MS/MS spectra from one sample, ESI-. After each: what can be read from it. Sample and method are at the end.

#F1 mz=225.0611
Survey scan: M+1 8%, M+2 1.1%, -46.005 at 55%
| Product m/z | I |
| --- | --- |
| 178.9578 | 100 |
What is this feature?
Tentative composition C7H13O8-. This scan alone may not settle the call. Some main peaks are unassigned, so the spectrum may be mixed. RT = 16.2 min Collision energy 35.

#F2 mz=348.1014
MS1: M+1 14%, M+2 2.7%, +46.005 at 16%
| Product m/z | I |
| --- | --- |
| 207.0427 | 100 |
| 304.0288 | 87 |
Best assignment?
Tentatively Ampicillin, CC1(C)SC2C(NC(=O)C(N)c3ccccc3)C(=O)N2C1C(=O)O or a related isomer (C16H19N3O4S, [M-H]-). This scan alone may not settle the call. RT = 16.3 min Collision energy 35.
Structure candidates for C16H19N3O4S [M-H]-, most likely first: 0.56 Ampicillin, CC1(C)SC2C(NC(=O)C(N)c3ccccc3)C(=O)N2C1C(=O)O; 0.06 CC1(C)SC2CN(NC(=O)Cc3ccccc3)C(=O)N2C1C(=O)O; 0.06 Penicillin T, CC1(C)SC2C(NC(=O)Cc3ccc(N)cc3)C(=O)N2C1C(=O)O; 0.04 cephradine, CC1=C(C(=O)O)N2C(=O)C(NC(=O)C(N)C3=CCC=CC3)C2SC1; 0.28 something else

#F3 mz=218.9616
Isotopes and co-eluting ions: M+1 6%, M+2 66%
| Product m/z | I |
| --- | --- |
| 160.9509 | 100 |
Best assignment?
[M-H]- of C8H6Cl2O3; best candidate, uncertain: 2,4-Dichlorophenoxyacetic acid, O=C(O)COc1ccc(Cl)cc1Cl. Some main peaks are unassigned, so the spectrum may be mixed. RT = 16.2 min Collision energy 35.

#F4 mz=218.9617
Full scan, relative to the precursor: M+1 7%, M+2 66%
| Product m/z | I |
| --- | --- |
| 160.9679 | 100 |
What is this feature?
Tentative composition C8H5Cl2O3-. Some main peaks are unassigned, so the spectrum may be mixed. RT = 16.2 min Collision energy 35.

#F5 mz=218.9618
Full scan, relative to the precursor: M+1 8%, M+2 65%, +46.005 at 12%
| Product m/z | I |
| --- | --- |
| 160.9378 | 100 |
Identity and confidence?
Composition C8H5Cl2O3-; not identified further. This scan alone may not settle the call. Some main peaks are unassigned, so the spectrum may be mixed. RT = 16.1 min Collision energy 35.

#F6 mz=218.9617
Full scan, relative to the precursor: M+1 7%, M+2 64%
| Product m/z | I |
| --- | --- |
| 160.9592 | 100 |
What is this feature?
Composition C8H5Cl2O3-; not identified further. This scan alone may not settle the call. Some main peaks are unassigned, so the spectrum may be mixed. RT = 16.2 min Collision energy 35.

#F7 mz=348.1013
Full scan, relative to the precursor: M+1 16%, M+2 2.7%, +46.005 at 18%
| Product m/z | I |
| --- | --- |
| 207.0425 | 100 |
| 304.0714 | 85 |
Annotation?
Tentatively Ampicillin, CC1(C)SC2C(NC(=O)C(N)c3ccccc3)C(=O)N2C1C(=O)O or a related isomer (C16H19N3O4S, [M-H]-). This scan alone may not settle the call. RT = 16.1 min Collision energy 35.
Structure candidates for C16H19N3O4S [M-H]-, most likely first: 0.68 Ampicillin, CC1(C)SC2C(NC(=O)C(N)c3ccccc3)C(=O)N2C1C(=O)O; 0.03 Penicillin T, CC1(C)SC2C(NC(=O)Cc3ccc(N)cc3)C(=O)N2C1C(=O)O; 0.29 something else

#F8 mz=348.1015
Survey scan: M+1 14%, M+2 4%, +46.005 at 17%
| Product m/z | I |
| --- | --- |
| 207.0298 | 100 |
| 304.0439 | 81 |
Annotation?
Tentatively Ampicillin, CC1(C)SC2C(NC(=O)C(N)c3ccccc3)C(=O)N2C1C(=O)O or a related isomer (C16H19N3O4S, [M-H]-). This scan alone may not settle the call. RT = 16.2 min Collision energy 35.
Structure candidates for C16H19N3O4S [M-H]-, most likely first: 0.56 Ampicillin, CC1(C)SC2C(NC(=O)C(N)c3ccccc3)C(=O)N2C1C(=O)O; 0.06 CC1(C)SC2CN(NC(=O)Cc3ccccc3)C(=O)N2C1C(=O)O; 0.06 Penicillin T, CC1(C)SC2C(NC(=O)Cc3ccc(N)cc3)C(=O)N2C1C(=O)O; 0.04 cephradine, CC1=C(C(=O)O)N2C(=O)C(NC(=O)C(N)C3=CCC=CC3)C2SC1; 0.28 something else

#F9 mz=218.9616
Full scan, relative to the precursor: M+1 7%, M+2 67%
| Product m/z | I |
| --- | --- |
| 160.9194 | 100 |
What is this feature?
Tentative composition C8H5Cl2O3-. This scan alone may not settle the call. Some main peaks are unassigned, so the spectrum may be mixed. RT = 16.1 min Collision energy 35.

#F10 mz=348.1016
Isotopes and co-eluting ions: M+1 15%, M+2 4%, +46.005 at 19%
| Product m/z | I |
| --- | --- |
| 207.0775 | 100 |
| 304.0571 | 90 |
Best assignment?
Tentatively Ampicillin, CC1(C)SC2C(NC(=O)C(N)c3ccccc3)C(=O)N2C1C(=O)O or a related isomer (C16H19N3O4S, [M-H]-). This scan alone may not settle the call. RT = 16.4 min Collision energy 35.
Structure candidates for C16H19N3O4S [M-H]-, most likely first: 0.56 Ampicillin, CC1(C)SC2C(NC(=O)C(N)c3ccccc3)C(=O)N2C1C(=O)O; 0.06 CC1(C)SC2CN(NC(=O)Cc3ccccc3)C(=O)N2C1C(=O)O; 0.06 Penicillin T, CC1(C)SC2C(NC(=O)Cc3ccc(N)cc3)C(=O)N2C1C(=O)O; 0.04 cephradine, CC1=C(C(=O)O)N2C(=O)C(NC(=O)C(N)C3=CCC=CC3)C2SC1; 0.28 something else
Peaks: 207.0775: C10H11N2O3- loss of C6H7NOS

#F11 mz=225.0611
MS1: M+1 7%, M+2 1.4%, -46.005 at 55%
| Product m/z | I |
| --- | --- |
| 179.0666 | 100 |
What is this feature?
Tentative composition C7H13O8-. This scan alone may not settle the call. Some main peaks are unassigned, so the spectrum may be mixed. RT = 16.3 min Collision energy 35.

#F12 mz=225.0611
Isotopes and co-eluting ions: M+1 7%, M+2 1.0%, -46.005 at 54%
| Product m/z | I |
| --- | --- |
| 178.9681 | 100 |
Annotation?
Tentative composition C7H13O8-. This scan alone may not settle the call. Some main peaks are unassigned, so the spectrum may be mixed. RT = 16.3 min Collision energy 35.

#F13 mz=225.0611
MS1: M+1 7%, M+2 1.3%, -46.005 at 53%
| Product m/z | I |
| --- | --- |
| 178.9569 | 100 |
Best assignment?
Tentative composition C7H13O8-. This scan alone may not settle the call. Some main peaks are unassigned, so the spectrum may be mixed. RT = 16.4 min Collision energy 35.

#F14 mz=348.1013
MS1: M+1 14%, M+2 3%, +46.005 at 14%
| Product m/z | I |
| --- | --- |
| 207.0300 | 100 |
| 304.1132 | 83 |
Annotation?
Tentatively Ampicillin, CC1(C)SC2C(NC(=O)C(N)c3ccccc3)C(=O)N2C1C(=O)O or a related isomer (C16H19N3O4S, [M-H]-). This scan alone may not settle the call. RT = 16.2 min Collision energy 35.
Structure candidates for C16H19N3O4S [M-H]-, most likely first: 0.56 Ampicillin, CC1(C)SC2C(NC(=O)C(N)c3ccccc3)C(=O)N2C1C(=O)O; 0.06 CC1(C)SC2CN(NC(=O)Cc3ccccc3)C(=O)N2C1C(=O)O; 0.06 Penicillin T, CC1(C)SC2C(NC(=O)Cc3ccc(N)cc3)C(=O)N2C1C(=O)O; 0.04 cephradine, CC1=C(C(=O)O)N2C(=O)C(NC(=O)C(N)C3=CCC=CC3)C2SC1; 0.28 something else
Peaks: 304.1132: C15H18N3O2S- loss of CO2

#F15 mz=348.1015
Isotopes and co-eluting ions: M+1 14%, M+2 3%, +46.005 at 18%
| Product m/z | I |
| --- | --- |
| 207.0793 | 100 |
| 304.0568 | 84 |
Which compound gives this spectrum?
Tentative composition C16H18N3O4S-. This scan alone may not settle the call. RT = 16.3 min Collision energy 35.

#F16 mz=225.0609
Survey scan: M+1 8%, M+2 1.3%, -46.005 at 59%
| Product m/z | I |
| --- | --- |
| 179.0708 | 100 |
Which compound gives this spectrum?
Tentative composition C7H13O8-. This scan alone may not settle the call. Some main peaks are unassigned, so the spectrum may be mixed. RT = 16.1 min Collision energy 35.

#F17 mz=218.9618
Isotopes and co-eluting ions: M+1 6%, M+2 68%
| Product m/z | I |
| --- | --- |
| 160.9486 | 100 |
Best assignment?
Tentative composition C8H5Cl2O3-. Some main peaks are unassigned, so the spectrum may be mixed. RT = 16.3 min Collision energy 35.

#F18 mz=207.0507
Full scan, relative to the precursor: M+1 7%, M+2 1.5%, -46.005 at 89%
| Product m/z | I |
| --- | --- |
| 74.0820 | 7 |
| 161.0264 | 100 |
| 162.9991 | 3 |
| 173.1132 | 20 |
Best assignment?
Tentative composition C7H11O7-. This ion alone may not settle the call. Some main peaks are unassigned, so the spectrum may be mixed. RT = 16.1 min Collision energy 35.

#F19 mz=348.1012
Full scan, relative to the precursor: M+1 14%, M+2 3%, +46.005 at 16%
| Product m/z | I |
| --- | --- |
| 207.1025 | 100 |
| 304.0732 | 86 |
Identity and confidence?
Tentatively Ampicillin, CC1(C)SC2C(NC(=O)C(N)c3ccccc3)C(=O)N2C1C(=O)O or a related isomer (C16H19N3O4S, [M-H]-). This scan alone may not settle the call. RT = 16.1 min Collision energy 35.
Structure candidates for C16H19N3O4S [M-H]-, most likely first: 0.56 Ampicillin, CC1(C)SC2C(NC(=O)C(N)c3ccccc3)C(=O)N2C1C(=O)O; 0.06 CC1(C)SC2CN(NC(=O)Cc3ccccc3)C(=O)N2C1C(=O)O; 0.06 Penicillin T, CC1(C)SC2C(NC(=O)Cc3ccc(N)cc3)C(=O)N2C1C(=O)O; 0.04 cephradine, CC1=C(C(=O)O)N2C(=O)C(NC(=O)C(N)C3=CCC=CC3)C2SC1; 0.28 something else
Peaks: 304.0732: C14H14N3O3S- loss of C2H4O; 207.1025: C12H15O3- loss of C4H3N3OS

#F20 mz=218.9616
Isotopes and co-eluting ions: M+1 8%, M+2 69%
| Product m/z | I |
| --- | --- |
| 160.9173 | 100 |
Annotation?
Composition C8H5Cl2O3-; not identified further. This scan alone may not settle the call. Some main peaks are unassigned, so the spectrum may be mixed. RT = 16.2 min Collision energy 35.

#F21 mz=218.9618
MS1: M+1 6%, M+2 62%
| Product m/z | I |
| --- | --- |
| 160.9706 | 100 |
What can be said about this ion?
Composition C8H5Cl2O3-; not identified further. This scan alone may not settle the call. Some main peaks are unassigned, so the spectrum may be mixed. RT = 16.4 min Collision energy 35.

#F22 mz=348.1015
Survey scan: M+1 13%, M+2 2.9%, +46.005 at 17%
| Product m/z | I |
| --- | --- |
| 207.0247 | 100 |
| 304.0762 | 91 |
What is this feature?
Tentatively Ampicillin, CC1(C)SC2C(NC(=O)C(N)c3ccccc3)C(=O)N2C1C(=O)O or a related isomer (C16H19N3O4S, [M-H]-). This scan alone may not settle the call. RT = 16.2 min Collision energy 35.
Structure candidates for C16H19N3O4S [M-H]-, most likely first: 0.56 Ampicillin, CC1(C)SC2C(NC(=O)C(N)c3ccccc3)C(=O)N2C1C(=O)O; 0.06 CC1(C)SC2CN(NC(=O)Cc3ccccc3)C(=O)N2C1C(=O)O; 0.06 Penicillin T, CC1(C)SC2C(NC(=O)Cc3ccc(N)cc3)C(=O)N2C1C(=O)O; 0.04 cephradine, CC1=C(C(=O)O)N2C(=O)C(NC(=O)C(N)C3=CCC=CC3)C2SC1; 0.28 something else
Peaks: 304.0762: C14H14N3O3S- loss of C2H4O; 207.0247: C9H7N2O2S- loss of C7H11NO2

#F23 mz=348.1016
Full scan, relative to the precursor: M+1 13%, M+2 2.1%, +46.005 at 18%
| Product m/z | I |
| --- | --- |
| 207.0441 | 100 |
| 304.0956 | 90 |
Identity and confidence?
Tentatively Ampicillin, CC1(C)SC2C(NC(=O)C(N)c3ccccc3)C(=O)N2C1C(=O)O or a related isomer (C16H19N3O4S, [M-H]-). This scan alone may not settle the call. RT = 16.4 min Collision energy 35.
Structure candidates for C16H19N3O4S [M-H]-, most likely first: 0.56 Ampicillin, CC1(C)SC2C(NC(=O)C(N)c3ccccc3)C(=O)N2C1C(=O)O; 0.06 CC1(C)SC2CN(NC(=O)Cc3ccccc3)C(=O)N2C1C(=O)O; 0.06 Penicillin T, CC1(C)SC2C(NC(=O)Cc3ccc(N)cc3)C(=O)N2C1C(=O)O; 0.04 cephradine, CC1=C(C(=O)O)N2C(=O)C(NC(=O)C(N)C3=CCC=CC3)C2SC1; 0.28 something else

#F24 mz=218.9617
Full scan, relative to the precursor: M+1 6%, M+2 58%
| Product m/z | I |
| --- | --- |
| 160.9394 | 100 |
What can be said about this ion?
Composition C8H5Cl2O3-; not identified further. This scan alone may not settle the call. Some main peaks are unassigned, so the spectrum may be mixed. RT = 16.3 min Collision energy 35.

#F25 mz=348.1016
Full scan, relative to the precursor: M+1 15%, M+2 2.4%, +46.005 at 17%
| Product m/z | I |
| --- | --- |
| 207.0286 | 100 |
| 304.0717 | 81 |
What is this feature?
Tentatively Ampicillin, CC1(C)SC2C(NC(=O)C(N)c3ccccc3)C(=O)N2C1C(=O)O or a related isomer (C16H19N3O4S, [M-H]-). This scan alone may not settle the call. RT = 16.4 min Collision energy 35.
Structure candidates for C16H19N3O4S [M-H]-, most likely first: 0.56 Ampicillin, CC1(C)SC2C(NC(=O)C(N)c3ccccc3)C(=O)N2C1C(=O)O; 0.06 CC1(C)SC2CN(NC(=O)Cc3ccccc3)C(=O)N2C1C(=O)O; 0.06 Penicillin T, CC1(C)SC2C(NC(=O)Cc3ccc(N)cc3)C(=O)N2C1C(=O)O; 0.04 cephradine, CC1=C(C(=O)O)N2C(=O)C(NC(=O)C(N)C3=CCC=CC3)C2SC1; 0.28 something else

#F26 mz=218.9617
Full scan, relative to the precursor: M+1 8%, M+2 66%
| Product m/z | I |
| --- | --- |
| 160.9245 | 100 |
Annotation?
Tentative composition C8H5Cl2O3-. This scan alone may not settle the call. Some main peaks are unassigned, so the spectrum may be mixed. RT = 16.3 min Collision energy 35.

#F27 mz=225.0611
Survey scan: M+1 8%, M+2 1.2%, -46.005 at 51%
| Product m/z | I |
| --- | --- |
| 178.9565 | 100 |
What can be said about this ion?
Tentative composition C7H13O8-. This scan alone may not settle the call. Some main peaks are unassigned, so the spectrum may be mixed. RT = 16.2 min Collision energy 35.

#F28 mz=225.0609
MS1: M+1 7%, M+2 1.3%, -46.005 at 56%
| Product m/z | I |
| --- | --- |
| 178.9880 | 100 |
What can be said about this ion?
Tentative composition C7H13O8-. This scan alone may not settle the call. Some main peaks are unassigned, so the spectrum may be mixed. RT = 16.2 min Collision energy 35.

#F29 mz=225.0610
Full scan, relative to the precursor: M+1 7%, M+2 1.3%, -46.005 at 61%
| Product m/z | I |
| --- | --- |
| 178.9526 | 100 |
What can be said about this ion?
Tentative composition C7H13O8-. This scan alone may not settle the call. Some main peaks are unassigned, so the spectrum may be mixed. RT = 16.3 min Collision energy 35.

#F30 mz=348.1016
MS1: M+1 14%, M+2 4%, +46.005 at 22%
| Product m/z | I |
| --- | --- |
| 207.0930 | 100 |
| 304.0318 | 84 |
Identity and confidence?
Tentatively Ampicillin, CC1(C)SC2C(NC(=O)C(N)c3ccccc3)C(=O)N2C1C(=O)O or a related isomer (C16H19N3O4S, [M-H]-). This scan alone may not settle the call. RT = 16.1 min Collision energy 35.
Structure candidates for C16H19N3O4S [M-H]-, most likely first: 0.56 Ampicillin, CC1(C)SC2C(NC(=O)C(N)c3ccccc3)C(=O)N2C1C(=O)O; 0.06 CC1(C)SC2CN(NC(=O)Cc3ccccc3)C(=O)N2C1C(=O)O; 0.06 Penicillin T, CC1(C)SC2C(NC(=O)Cc3ccc(N)cc3)C(=O)N2C1C(=O)O; 0.04 cephradine, CC1=C(C(=O)O)N2C(=O)C(NC(=O)C(N)C3=CCC=CC3)C2SC1; 0.28 something else
Peaks: 207.0930: C14H11N2- loss of C2H7NO4S

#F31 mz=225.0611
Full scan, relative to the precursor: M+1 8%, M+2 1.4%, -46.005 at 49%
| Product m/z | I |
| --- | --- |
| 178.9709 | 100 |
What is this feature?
Tentative composition C7H13O8-. This scan alone may not settle the call. Some main peaks are unassigned, so the spectrum may be mixed. RT = 16.1 min Collision energy 35.

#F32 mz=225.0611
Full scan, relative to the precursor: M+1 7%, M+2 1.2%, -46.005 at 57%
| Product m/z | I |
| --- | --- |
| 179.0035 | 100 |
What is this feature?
Tentative composition C7H13O8-. This scan alone may not settle the call. Some main peaks are unassigned, so the spectrum may be mixed. RT = 16.4 min Collision energy 35.

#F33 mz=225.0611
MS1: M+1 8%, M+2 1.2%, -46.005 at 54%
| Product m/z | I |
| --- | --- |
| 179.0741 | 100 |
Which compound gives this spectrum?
Tentative composition C7H13O8-. This scan alone may not settle the call. Some main peaks are unassigned, so the spectrum may be mixed. RT = 16.3 min Collision energy 35.

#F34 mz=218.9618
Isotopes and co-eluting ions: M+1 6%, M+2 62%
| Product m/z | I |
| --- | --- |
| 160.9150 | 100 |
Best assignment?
Tentative composition C8H5Cl2O3-. This scan alone may not settle the call. Some main peaks are unassigned, so the spectrum may be mixed. RT = 16.4 min Collision energy 35.

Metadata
Listed for the study as a whole: Jatropha curcas, blank sample
Acquired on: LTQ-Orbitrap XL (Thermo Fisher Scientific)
Run details: tissue: fruit; isolate: KDRI2022_SE15_JC0003; organism: Jatropha curcas
Title: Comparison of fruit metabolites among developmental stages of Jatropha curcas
